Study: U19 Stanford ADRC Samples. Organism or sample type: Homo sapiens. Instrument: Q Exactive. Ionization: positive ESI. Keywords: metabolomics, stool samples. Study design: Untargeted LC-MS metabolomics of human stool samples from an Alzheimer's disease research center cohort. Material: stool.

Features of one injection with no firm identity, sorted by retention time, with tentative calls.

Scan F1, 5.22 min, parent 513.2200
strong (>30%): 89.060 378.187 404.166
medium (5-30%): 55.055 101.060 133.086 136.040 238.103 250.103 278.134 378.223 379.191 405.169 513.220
Low-mass fragments fit 133.086 C6H13O3+, 101.060 C5H9O2+, 89.060 C4H9O2+, 55.055 C4H7+. Often a marker: 133.086 (polyethylene glycol unit), 89.060 (polyethylene glycol unit); isomers are possible.

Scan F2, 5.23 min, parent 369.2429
strong (>30%): 369.242 [C24H33O3+ (precursor)]
medium (5-30%): 81.070 [C6H9+] 83.049 [C5H7O+] 90.977 95.086 [C7H11+] 100.076 109.101 [C8H13+] 133.102 [C10H13+] 135.056 149.096 [C10H13O+] 236.035 310.274 313.120 337.103
Best ion formula, uncertain: C24H33O3+.

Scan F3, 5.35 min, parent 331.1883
strong (>30%): 149.060 [C9H9O2+]
medium (5-30%): 105.034 [C7H5O+] 331.188 [C18H28NaO4+ (precursor)]
weak (<5%): 57.070 72.081 88.076 107.049 [C7H7O+] 121.101 133.065 135.044 141.128 147.081 150.063 279.232
[M+Na]+ of C18H28O4; best candidate, uncertain: 2-(2-heptoxyethoxy)ethyl benzoate, CCCCCCCOCCOCCOC(=O)c1ccccc1.
Ranked candidates for C18H28O4 [M+Na]+: 64% 2-(2-heptoxyethoxy)ethyl benzoate, CCCCCCCOCCOCCOC(=O)c1ccccc1 | 36% something else

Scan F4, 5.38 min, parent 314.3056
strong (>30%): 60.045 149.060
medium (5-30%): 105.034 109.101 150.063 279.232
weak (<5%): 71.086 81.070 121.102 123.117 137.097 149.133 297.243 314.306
The ion is C19H40NO2+.

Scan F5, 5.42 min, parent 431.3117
strong (>30%): 90.977 119.086 [C9H11+] 135.081 [C9H11O+]
medium (5-30%): 59.050 [C3H7O+] 95.086 [C7H11+] 106.050 [C3H8NO3+] 107.086 [C8H11+] 123.024 145.061 [C5H9N2O3+] 158.964 165.091 [C10H13O2+] 226.952 273.222 [C19H29O+] 413.305
Likely formula C22H42N2O6 ([M+H]+, ion C22H43N2O6+). Class: Carboxylic acids and derivatives. A better scan would help confirm this.
Ranked candidates for C22H42N2O6 [M+H]+: 30% N-3-hydroxy-13-methyl-hexadecanoyl glycyl-serine, CC(C)CCCCCCCCCCCC(O)CC(=O)NCC(=O)NC(CO)C(=O)O | 3% CCCCCCCCCCCCCCC(O)CC(=O)NCC(=O)NC(CO)C(=O)O (in silico) | 3% CCCC(C)CCCCCCCCCC(O)CC(=O)NCC(=O)NC(CO)C(=O)O | 64% something else

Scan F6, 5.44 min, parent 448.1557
strong (>30%): 123.024 [C7H4FO+] 149.096 [C10H13O+] 189.128 [C13H17O+]
medium (5-30%): 69.070 [C5H9+] 81.070 [C6H9+] 95.086 [C7H11+] 109.101 [C8H13+] 110.060 [C6H8NO+] 120.045 [C7H6NO+] 150.100 175.112 [C12H15O+] 190.132 203.143 241.066 [C15H10FO2+]
Best ion formula, uncertain: C26H23FNO5+. A better scan would help confirm this.

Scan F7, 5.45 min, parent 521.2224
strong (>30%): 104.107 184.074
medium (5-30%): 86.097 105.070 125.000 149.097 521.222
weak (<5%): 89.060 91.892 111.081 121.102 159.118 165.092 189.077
Low-mass fragments fit 149.097 C10H13O+, 105.070 C8H9+, 104.107 C5H14NO+, 86.097 C5H12N+. Often a marker: 104.107 (choline); isomers are possible.

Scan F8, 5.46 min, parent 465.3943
strong (>30%): 149.096 [C10H13O+] 189.128 [C13H17O+]
medium (5-30%): 95.086 [C7H11+] 150.100 175.112 [C12H15O+] 190.131 203.143 [C14H19O+] 411.363 [C29H47O+ (loss of 3 H2O)]
weak (<5%): 69.070 [C5H9+] 81.070 [C6H9+] 97.101 136.076 182.082 355.300
Likely formula C29H52O4 ([M+H]+, ion C29H53O4+).

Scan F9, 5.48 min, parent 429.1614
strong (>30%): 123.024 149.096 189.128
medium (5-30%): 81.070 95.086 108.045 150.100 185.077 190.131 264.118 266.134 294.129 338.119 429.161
Low-mass fragments fit 149.096 C10H13O+, 108.045 C6H6NO+, 95.086 C7H11+, 81.070 C6H9+.

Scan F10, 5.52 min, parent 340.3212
strong (>30%): 60.045 [C2H6NO+] 86.097 [C5H12N+] 135.044 229.122
medium (5-30%): 81.070 [C6H9+] 95.086 [C7H11+] 107.086 [C8H11+] 109.101 [C8H13+] 112.076 [C6H10NO+] 121.102 [C9H13+] 123.117 [C9H15+] 149.133 [C11H17+] 163.148 [C12H19+] 296.295 [C19H38NO+ (loss of C2H4O)]
Best ion formula, uncertain: C21H42NO2+.

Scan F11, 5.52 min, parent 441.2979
strong (>30%): 81.070 [C6H9+] 165.091 [C10H13O2+] 441.298 [C26H42NaO4+ (precursor)]
medium (5-30%): 69.070 [C5H9+] 90.977 95.086 [C7H11+] 107.086 [C8H11+] 109.101 [C8H13+] 121.101 [C9H13+] 123.117 [C9H15+] 149.096 [C10H13O+] 191.107 [C12H15O2+] 205.123 [C13H17O2+] 301.253 [C21H33O+]
Best ion formula, uncertain: C26H42NaO4+.
Ranked candidates for C26H42O4 [M+Na]+: 29% 11'-Carboxy-alpha-chromanol, Cc1c(C)c2c(c(C)c1O)CCC(C)(CCCC(C)CCCC(C)CCC(=O)O)O2 | 11% Cc1c(C)c2c(c(C)c1OCOCO)CCC(C)(C=CCC(C)CCCC(C)C)O2 | 60% something else

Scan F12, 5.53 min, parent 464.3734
strong (>30%): 149.096 [C10H13O+] 189.128 [C13H17O+]
medium (5-30%): 69.070 [C5H9+] 81.070 [C6H9+] 89.060 91.890 95.085 [C7H11+] 109.101 [C8H13+] 151.076 [C9H11O2+] 165.091 [C10H13O2+] 175.112 [C12H15O+] 191.107 [C12H15O2+] 203.143 [C14H19O+] 401.305 [C26H41O3+ (loss of C2H9NO)]
Likely formula C28H46O4 ([M+NH4]+, ion C28H50NO4+).

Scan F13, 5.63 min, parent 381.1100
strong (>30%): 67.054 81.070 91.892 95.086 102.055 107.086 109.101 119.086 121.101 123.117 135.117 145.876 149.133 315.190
Low-mass fragments fit 149.133 C11H17+, 135.117 C10H15+, 123.117 C9H15+, 121.101 C9H13+, 119.086 C9H11+, 109.101 C8H13+, 107.086 C8H11+, 102.055 C4H8NO2+, 95.086 C7H11+, 81.070 C6H9+, 67.054 C5H7+.

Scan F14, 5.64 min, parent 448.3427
strong (>30%): 123.024 137.060 [C8H9O2+] 149.096 [C10H13O+] 177.091 [C11H13O2+] 191.107 [C12H15O2+] 381.199
medium (5-30%): 81.070 [C6H9+] 90.977 95.086 [C7H11+] 119.086 [C9H11+] 135.117 [C10H15+] 163.075 [C10H11O2+] 189.128 [C13H17O+] 344.108
Best ion formula, uncertain: C27H46NO4+.

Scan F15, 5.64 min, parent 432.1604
strong (>30%): 119.086 [C9H11+] 123.024 [C7H4FO+] 198.072 [C13H9FN+] 344.108
medium (5-30%): 94.065 [C6H8N+] 120.045 [C7H6NO+] 135.081 [C9H11O+] 149.096 [C10H13O+] 180.081 [C13H10N+] 197.077 [C14H10F+] 269.061 295.113 304.114 345.112
Best ion formula, uncertain: C26H23FNO4+.
Ranked candidates: 27% CC(C)C(=O)C1(C(=O)Nc2ccccc2)OC1(C(=O)c1ccc(F)cc1)c1ccccc1 as [M+H]+ | 4% CC(C)C1(O)OC(O)(c2ccc(F)cc2)C2(c3ccccc3)OC12C(=O)Nc1ccccc1 as [M+H-H2O]+ | 69% something else

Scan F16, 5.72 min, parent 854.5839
strong (>30%): 87.044 [C4H7O2+] 89.060 [C4H9O2+] 133.086 [C6H13O3+]
medium (5-30%): 57.070 [C4H9+] 71.086 [C5H11+] 85.101 [C6H13+] 121.065 [C8H9O+] 131.070 [C6H11O3+] 147.081 [C10H11O+] 177.113 [C8H17O4+] 247.206 [C17H27O+] 291.232 [C19H31O2+]
weak (<5%): 134.089 135.081
[M+NH4]+ of C43H80O15; a weak lead is CCCCCCCCCc1ccc(OCCOCCOCCOCCOCCOCCOCCOCCOCCOCCOCCOCCOCCOCCO)cc1 or something close to it. Class: Phenol ethers.
Ranked candidates for C43H80O15 [M+NH4]+: 33% CCCCCCCCCc1ccc(OCCOCCOCCOCCOCCOCCOCCOCCOCCOCCOCCOCCOCCOCCO)cc1 | 6% CCC(C)CCC(CC)c1ccc(OCCOCCOCCOCCOCCOCCOCCOCCOCCOCCOCCOCCOCCOCCO)cc1 | 4% CCCCCCC(C)(C)c1ccc(OCCOCCOCCOCCOCCOCCOCCOCCOCCOCCOCCOCCOCCOCCO)cc1 | 57% something else

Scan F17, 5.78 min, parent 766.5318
strong (>30%): 71.086 [C5H11+] 87.044 [C4H7O2+] 89.060 [C4H9O2+] 133.086 [C6H13O3+]
medium (5-30%): 57.070 [C4H9+] 85.101 [C6H13+] 91.891 121.065 [C8H9O+] 147.081 [C10H11O+] 149.096 [C10H13O+] 163.112 [C11H15O+] 177.113 [C8H17O4+] 247.206 [C17H27O+] 291.233 [C19H31O2+]
[M+NH4]+ of C39H72O13; a weak lead is CCCCCCCCCc1ccc(OCCOCCOCCOCCOCCOCCOCCOCCOCCOCCOCCOCCO)cc1 or something close to it. Class: Phenol ethers.
Ranked candidates for C39H72O13 [M+NH4]+: 34% CCCCCCCCCc1ccc(OCCOCCOCCOCCOCCOCCOCCOCCOCCOCCOCCOCCO)cc1 | 10% CCCCCCC(C)(C)c1ccc(OCCOCCOCCOCCOCCOCCOCCOCCOCCOCCOCCOCCO)cc1 | 6% CCC(C)CCC(CC)c1ccc(OCCOCCOCCOCCOCCOCCOCCOCCOCCOCCOCCOCCO)cc1 | 3% CCCCC(CCCC)c1ccc(OCCOCCOCCOCCOCCOCCOCCOCCOCCOCCOCCOCCO)cc1 | 47% something else

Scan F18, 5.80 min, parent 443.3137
strong (>30%): 149.096 [C10H13O+]
medium (5-30%): 95.086 [C7H11+] 109.101 [C8H13+] 150.100 151.076 [C9H11O2+] 165.091 [C10H13O2+] 189.128 [C13H17O+]
weak (<5%): 81.070 [C6H9+] 107.086 121.101 123.117 135.117 [C10H15+] 221.118 443.315 [C26H44NaO4+ (precursor)]
Best ion formula, uncertain: C26H44NaO4+.
Ranked candidates for C26H44O4 [M+Na]+: 11% CC(CCO)CCCC(C)(C)C1=CC(=O)C(C(C)(C)CCCC(C)CCO)=CC1=O | 89% something else

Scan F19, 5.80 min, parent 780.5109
strong (>30%): 87.044 [C4H7O2+] 103.039 [C4H7O3+]
medium (5-30%): 57.070 [C4H9+] 71.086 [C5H11+] 73.029 [C3H5O2+] 85.101 [C6H13+] 89.060 [C4H9O2+] 121.065 [C8H9O+] 131.071 [C6H11O3+] 133.086 [C6H13O3+] 147.065 [C6H11O4+] 147.081 [C10H11O+] 247.206 [C17H27O+] 291.232 [C19H31O2+]
[M+NH4]+ of C39H70O14; a weak lead is CCCCCCCCCc1ccc(OCCOCCOCCOCCOCCOCCOCCOCCOCCOCCOCCOCC(=O)O)cc1 or something close to it. Class: Phenol ethers.
Ranked candidates for C39H70O14 [M+NH4]+: 43% CCCCCCCCCc1ccc(OCCOCCOCCOCCOCCOCCOCCOCCOCCOCCOCCOCC(=O)O)cc1 | 6% CCC(C)CCC(CC)c1ccc(OCCOCCOCCOCCOCCOCCOCCOCCOCCOCCOCCOCC(=O)O)cc1 | 51% something else

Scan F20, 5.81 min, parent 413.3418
strong (>30%): 151.076 [C9H11O2+]
medium (5-30%): 69.070 [C5H9+] 81.070 [C6H9+] 95.086 [C7H11+] 109.101 [C8H13+] 119.086 [C9H11+] 135.081 [C9H11O+] 149.096 [C10H13O+] 150.100 152.079 165.091 [C10H13O2+] 177.091 [C11H13O2+] 191.107 [C12H15O2+] 205.123 [C13H17O2+]
[M+H]+ of C28H44O2; a weak lead is CC(C)=CCCC(C)CCCC(C)=CCCC1(C)CCc2cc(O)c(C)c(C)c2O1 or something close to it. Class: Prenol lipids.
Ranked candidates for C28H44O2 [M+H]+: 31% CC(C)=CCCC(C)CCCC(C)=CCCC1(C)CCc2cc(O)c(C)c(C)c2O1 | 18% CC(=CCCC1(C)CCc2c(C)c(O)cc(C)c2O1)CCC=C(C)CCCC(C)C | 4% C=CC(C(C)CCC=C(C)CCCC(C)C)C1(C)CCc2c(C)c(O)cc(C)c2O1 | 47% something else

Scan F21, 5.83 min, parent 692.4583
strong (>30%): 87.044 [C4H7O2+] 103.039 [C4H7O3+]
medium (5-30%): 57.070 [C4H9+] 71.086 [C5H11+] 85.101 [C6H13+] 89.060 [C4H9O2+] 121.065 [C8H9O+] 131.071 [C6H11O3+] 133.086 [C6H13O3+] 147.065 [C6H11O4+] 147.081 [C10H11O+] 175.097 [C8H15O4+] 247.206 [C17H27O+] 291.232 [C19H31O2+]
[M+NH4]+ of C35H62O12; a weak lead is CCCCCCCCCc1ccc(OCCOCCOCCOCCOCCOCCOCCOCCOCCOCC(=O)O)cc1 or something close to it.
Ranked candidates for C35H62O12 [M+NH4]+: 42% CCCCCCCCCc1ccc(OCCOCCOCCOCCOCCOCCOCCOCCOCCOCC(=O)O)cc1 | 6% CCC(C)CCC(CC)c1ccc(OCCOCCOCCOCCOCCOCCOCCOCCOCCOCC(=O)O)cc1 | 52% something else

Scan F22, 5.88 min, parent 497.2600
strong (>30%): 99.081 [C6H11O+] 336.176 378.223
medium (5-30%): 149.096 [C10H13O+] 165.091 [C10H13O2+] 166.095 238.103 [C16H13FN+] 241.216 280.150 [C19H19FN+] 379.227 404.202 481.330
weak (<5%): 91.892 380.202
Likely formula C32H33FN2O2 ([M+H]+, ion C32H34FN2O2+).
Ranked candidates for C32H33FN2O2 [M+H]+: 6% C=CCC(O)CCn1c(-c2ccc(F)cc2)c(-c2ccccc2)c(C(=O)Nc2ccccc2)c1C(C)C | 4% CC(=O)CCCCn1c(-c2ccc(F)cc2)c(-c2ccccc2)c(C(=O)Nc2ccccc2)c1C(C)C (in silico) | 90% something else

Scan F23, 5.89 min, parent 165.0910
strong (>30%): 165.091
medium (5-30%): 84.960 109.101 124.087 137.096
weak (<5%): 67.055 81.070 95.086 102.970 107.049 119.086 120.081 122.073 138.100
Precursor loses CO to 137.096, CH2O2 to 119.086. Low-mass fragments fit 137.096 C9H13O+, 124.087 C6H10N3+, 120.081 C8H10N+, 119.086 C9H11+, 109.101 C8H13+, 107.049 C7H7O+, 67.055 C5H7+. Often a marker: 120.081 (phenylalanine immonium); isomers are possible.

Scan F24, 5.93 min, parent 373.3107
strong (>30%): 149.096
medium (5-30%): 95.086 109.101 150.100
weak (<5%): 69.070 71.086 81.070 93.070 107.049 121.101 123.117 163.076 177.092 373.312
Ranked ion formulas (unconfirmed): C25H41O2+ (89% of fragment height). Under C25H41O2+: assigned ions: 149.096 C10H13O+, 109.101 C8H13+, 95.086 C7H11+, 81.070 C6H9+.

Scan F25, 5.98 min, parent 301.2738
strong (>30%): 57.070 [C4H9+] 69.070 [C5H9+] 71.086 [C5H11+] 81.070 [C6H9+] 95.086 [C7H11+] 109.102 [C8H13+] 121.101 [C9H13+] 149.133 [C11H17+] 165.091 205.123
medium (5-30%): 83.086 [C6H11+] 85.101 [C6H13+] 93.070 [C7H9+] 247.242 [C18H31+ (loss of 3 H2O)]
Likely formula C18H36O3 ([M+H]+, ion C18H37O3+).

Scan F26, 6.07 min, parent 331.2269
strong (>30%): 149.060 [C9H9O2+] 149.096 [C10H13O+]
medium (5-30%): 150.100 165.091 [C10H13O2+]
weak (<5%): 57.070 71.086 85.101 89.060 91.054 95.086 105.034 135.117 150.063 240.269
Best ion formula, uncertain: C21H31O3+.
Ranked candidates for C21H30O3 [M+H]+: 5% Totarol-19-Carboxylic Acid, Methyl Ester, COC(=O)C1(C)CCCC2(C)c3ccc(O)c(C(C)C)c3CCC12 | 4% COC(=O)C1(C)CCCC2(C)Oc3ccc(C(C)C)cc3CCC21 | 4% COC(=O)C1(C)CCCC2(C)c3cc(O)c(C(C)C)cc3CCC12 | 87% something else

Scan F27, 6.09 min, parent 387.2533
strong (>30%): 149.096 [C10H13O+]
medium (5-30%): 69.070 [C5H9+] 81.070 [C6H9+] 83.086 [C6H11+] 89.060 95.086 [C7H11+] 109.101 [C8H13+] 119.086 [C9H11+] 121.101 [C9H13+] 123.117 [C9H15+] 150.100 165.091 [C10H13O2+] 345.239 346.242
Best ion formula, uncertain: C24H35O4+.

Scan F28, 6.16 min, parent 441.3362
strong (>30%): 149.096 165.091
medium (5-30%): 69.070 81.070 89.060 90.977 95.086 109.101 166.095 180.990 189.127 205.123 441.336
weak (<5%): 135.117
Ranked ion formulas (unconfirmed): C29H45O3+ (86% of fragment height). Under C29H45O3+: fragment formulas: 205.123 C13H17O2+, 189.127 C13H17O+, 165.091 C10H13O2+, 149.096 C10H13O+, 135.117 C10H15+, 109.101 C8H13+, 95.086 C7H11+, 81.070 C6H9+, 69.070 C5H9+.

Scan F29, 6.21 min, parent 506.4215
strong (>30%): 165.091 [C10H13O2+]
medium (5-30%): 81.070 [C6H9+] 91.891 95.086 [C7H11+] 149.096 [C10H13O+] 166.095 205.123 [C13H17O2+] 425.341 [C29H45O2+ (loss of C2H11NO2)]
weak (<5%): 107.086 [C8H11+] 109.101 [C8H13+] 119.086 [C9H11+] 137.133 243.250 448.508
Likely formula C31H52O4 ([M+NH4]+, ion C31H56NO4+). Class: Prenol lipids. A better scan would help confirm this.
